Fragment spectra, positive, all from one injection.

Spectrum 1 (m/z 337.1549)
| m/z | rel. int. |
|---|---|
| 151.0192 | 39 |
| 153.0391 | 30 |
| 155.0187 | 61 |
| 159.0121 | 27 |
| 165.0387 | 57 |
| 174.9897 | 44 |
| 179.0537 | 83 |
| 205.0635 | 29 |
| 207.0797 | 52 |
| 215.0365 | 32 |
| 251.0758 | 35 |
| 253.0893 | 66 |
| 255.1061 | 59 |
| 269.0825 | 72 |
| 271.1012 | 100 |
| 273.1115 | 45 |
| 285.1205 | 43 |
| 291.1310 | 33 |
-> Best ion formula, uncertain: C20H21N2O3+. Some main peaks are unassigned, so the spectrum may be mixed. RT 8.6 min.

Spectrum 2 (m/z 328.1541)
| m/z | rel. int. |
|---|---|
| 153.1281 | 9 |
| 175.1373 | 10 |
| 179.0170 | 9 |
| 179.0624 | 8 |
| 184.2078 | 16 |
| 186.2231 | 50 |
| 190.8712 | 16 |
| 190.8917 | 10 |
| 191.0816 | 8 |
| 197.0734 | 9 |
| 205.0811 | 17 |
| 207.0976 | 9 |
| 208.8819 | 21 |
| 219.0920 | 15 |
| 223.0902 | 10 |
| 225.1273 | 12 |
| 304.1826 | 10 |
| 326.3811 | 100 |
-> Best ion formula, uncertain: C19H22NO4+. Some main peaks are unassigned, so the spectrum may be mixed. RT 8.7 min.

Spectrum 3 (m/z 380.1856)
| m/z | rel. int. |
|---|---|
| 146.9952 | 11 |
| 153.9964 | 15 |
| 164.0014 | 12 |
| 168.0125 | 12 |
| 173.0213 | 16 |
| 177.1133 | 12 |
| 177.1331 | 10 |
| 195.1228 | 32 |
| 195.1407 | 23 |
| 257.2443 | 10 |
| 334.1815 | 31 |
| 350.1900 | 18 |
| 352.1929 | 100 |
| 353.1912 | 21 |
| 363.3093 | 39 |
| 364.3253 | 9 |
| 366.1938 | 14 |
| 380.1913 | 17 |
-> Best ion formula, uncertain: C23H26NO4+. Some main peaks are unassigned, so the spectrum may be mixed. RT 9.4 min.

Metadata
Species: Pseudomonas psychrophila
Extract: acetonitrile
Strain: JB418
Method: Bruker compact qTOF, 90% methanol
Medium: 10% cheese curd agar
Study: 20200311 Pseudomonas psychrophila sp JB418 MS2
Accession: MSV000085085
